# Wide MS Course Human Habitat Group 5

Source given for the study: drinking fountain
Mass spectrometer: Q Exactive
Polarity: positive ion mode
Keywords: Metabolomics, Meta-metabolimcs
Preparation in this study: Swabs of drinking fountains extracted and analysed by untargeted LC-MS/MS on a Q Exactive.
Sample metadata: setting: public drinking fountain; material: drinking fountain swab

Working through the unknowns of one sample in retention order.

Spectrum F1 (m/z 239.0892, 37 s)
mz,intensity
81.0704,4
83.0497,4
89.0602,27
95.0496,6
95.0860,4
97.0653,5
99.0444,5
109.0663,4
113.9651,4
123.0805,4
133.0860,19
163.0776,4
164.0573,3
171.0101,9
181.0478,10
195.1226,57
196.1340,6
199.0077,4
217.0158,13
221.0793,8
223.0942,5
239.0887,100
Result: Composition C10H16NaO5+; not identified further. A better scan would help confirm this.

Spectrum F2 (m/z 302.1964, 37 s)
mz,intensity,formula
84.0812,6,C5H10N+
85.0289,7,C4H5O2+
86.0969,10,C5H12N+
102.0917,49,C5H12NO+
116.0721,6,
121.9662,25,
123.0441,25,C7H7O2+ (loss of C8H21NO3)
123.1169,16,C9H15+ (loss of C6H13NO5)
137.0599,14,C8H9O2+ (loss of C7H19NO3)
139.0390,12,C7H7O3+ (loss of C8H21NO2)
141.0540,8,C7H9O3+ (loss of C8H19NO2)
145.0496,10,C6H9O4+ (loss of C9H19NO)
147.0438,14,C9H7O2+ (loss of C6H21NO3)
151.0389,71,C8H7O3+ (loss of C7H21NO2)
162.0782,15,
163.0386,8,C9H7O3+ (loss of C6H21NO2)
165.0545,10,C9H9O3+ (loss of C6H19NO2)
181.0494,10,
193.0493,7,
202.1072,48,C9H16NO4+ (loss of C6H12O)
203.0523,13,
302.1956,100,C15H28NO5+ precursor
Result: [M+H]+ of C15H27NO5; best candidate, uncertain: CC1(C)CC(OC(=O)CCC(=O)O)CC(C)(C)N1CCO. A better scan would help confirm this. Estimated probability 0.63.
Candidates for C15H27NO5 [M+H]+, with the chance of each: CC1(C)CC(OC(=O)CCC(=O)O)CC(C)(C)N1CCO 63%; not listed 37%

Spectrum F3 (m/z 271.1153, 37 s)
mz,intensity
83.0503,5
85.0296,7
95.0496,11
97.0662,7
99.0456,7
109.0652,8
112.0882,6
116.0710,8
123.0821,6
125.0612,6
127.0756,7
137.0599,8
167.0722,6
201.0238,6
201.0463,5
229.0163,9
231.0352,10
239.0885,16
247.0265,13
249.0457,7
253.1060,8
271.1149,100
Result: Precursor loses H2O to 253.1060, CH4O to 239.0885. Low-mass fragments fit 127.0756 C7H11O2+, 116.0710 C5H10NO2+, 109.0652 C7H9O+, 95.0496 C6H7O+.

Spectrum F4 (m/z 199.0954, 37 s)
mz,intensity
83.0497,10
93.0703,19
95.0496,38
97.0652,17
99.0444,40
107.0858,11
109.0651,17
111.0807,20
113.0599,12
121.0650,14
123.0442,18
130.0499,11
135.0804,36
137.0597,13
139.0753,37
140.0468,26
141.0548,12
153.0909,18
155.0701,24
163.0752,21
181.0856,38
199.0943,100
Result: Precursor loses H2O to 181.0856, 2 H2O to 163.0752, C2H4O2 to 139.0753. Low-mass fragments fit 141.0548 C7H9O3+, 130.0499 C5H8NO3+, 123.0442 C7H7O2+, 121.0650 C8H9O+, 113.0599 C6H9O2+, 111.0807 C7H11O+, 109.0651 C7H9O+, 107.0858 C8H11+, 99.0444 C5H7O2+, 97.0652 C6H9O+, 95.0496 C6H7O+, 93.0703 C7H9+, 83.0497 C5H7O+.

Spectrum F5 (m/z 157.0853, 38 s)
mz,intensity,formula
81.0705,9,C6H9+ (loss of C2H4O3)
83.0497,9,C5H7O+ (loss of C3H6O2)
93.0703,10,C7H9+ (loss of CH2O2 + H2O)
95.0495,9,C6H7O+ (loss of C2H6O2)
95.0859,10,C7H11+ (loss of CH2O3)
97.0081,10,
97.0288,43,C5H5O2+ (loss of C3H8O)
97.0652,100,C6H9O+ (loss of C2H4O2)
99.0444,26,C5H7O2+ (loss of C3H6O)
106.9923,15,
111.0444,10,C6H7O2+ (loss of C2H6O)
111.0807,34,C7H11O+ (loss of CH2O2)
113.0599,13,C6H9O2+ (loss of C2H4O)
115.0756,12,C6H11O2+ (loss of C2H2O)
125.0026,30,
125.0233,13,
128.9508,21,
135.9453,11,
139.0753,26,C8H11O2+ (loss of H2O)
141.0909,30,
146.9613,14,
157.0837,41,
Result: Composition C8H13O3+; not identified further. A better scan would help confirm this. Estimated probability 0.92.

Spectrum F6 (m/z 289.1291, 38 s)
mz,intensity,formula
86.0969,11,C5H12N+
95.0496,7,C6H7O+ (loss of C8H10N4O2)
109.0661,5,
111.0445,7,C6H7O2+ (loss of C8H10N4O)
121.9664,10,
123.0442,26,C7H7O2+ (loss of C7H10N4O)
127.0395,8,C6H7O3+ (loss of C8H10N4)
127.0767,4,
135.0441,21,C8H7O2+ (loss of C6H10N4O)
139.0389,47,C7H7O3+ (loss of C7H10N4)
147.0439,6,C9H7O2+ (loss of C5H10N4O)
151.0393,8,C8H7O3+ (loss of C6H10N4)
163.0409,5,
165.0545,6,C9H9O3+ (loss of C5H8N4)
173.1284,8,
176.1180,10,C10H14N3+ (loss of C4H3NO3)
193.9727,4,
212.0710,11,C13H10NO2+ (loss of CH7N3O)
230.0809,57,C13H12NO3+ (loss of CH5N3)
231.0842,11,
271.1179,11,C14H15N4O2+ (loss of H2O)
289.1289,100,C14H17N4O3+ precursor
Result: C14H17N4O3+; most likely C14H16N4O3 as [M+H]+. No structure assigned. Estimated probability 0.75.

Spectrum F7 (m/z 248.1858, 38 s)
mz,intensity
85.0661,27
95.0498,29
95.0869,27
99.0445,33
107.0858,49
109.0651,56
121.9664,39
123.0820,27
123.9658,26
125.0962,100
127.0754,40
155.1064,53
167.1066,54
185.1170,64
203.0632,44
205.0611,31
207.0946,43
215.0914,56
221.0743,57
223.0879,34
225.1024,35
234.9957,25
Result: Ion formula probably C12H26NO4+. A better scan would help confirm this. Much of the strong signal is not assigned to this ion.

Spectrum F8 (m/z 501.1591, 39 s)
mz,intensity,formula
125.0293,1,
137.0596,5,C8H9O2+
140.0685,5,
184.0755,1,
185.0428,1,C6H10NaO5+
206.0579,4,C11H10O4+•
207.0642,2,C11H11O4+
229.0705,1,C10H13O6+
285.1353,1,
317.0838,19,C11H18NaO9+ (loss of C9H12O4)
318.0919,2,
369.1234,3,
429.0618,1,C15H18NaO13+ (loss of C5H12)
501.1574,100,C20H30NaO13+ precursor
Result: Tentatively COc1cc(OC)c(OC2OC(COC3OCC(O)(CO)C3O)C(O)C(O)C2O)c(OC)c1 or a related isomer (C20H30O13, [M+Na]+). Class: Organooxygen compounds. Estimated probability 0.51.
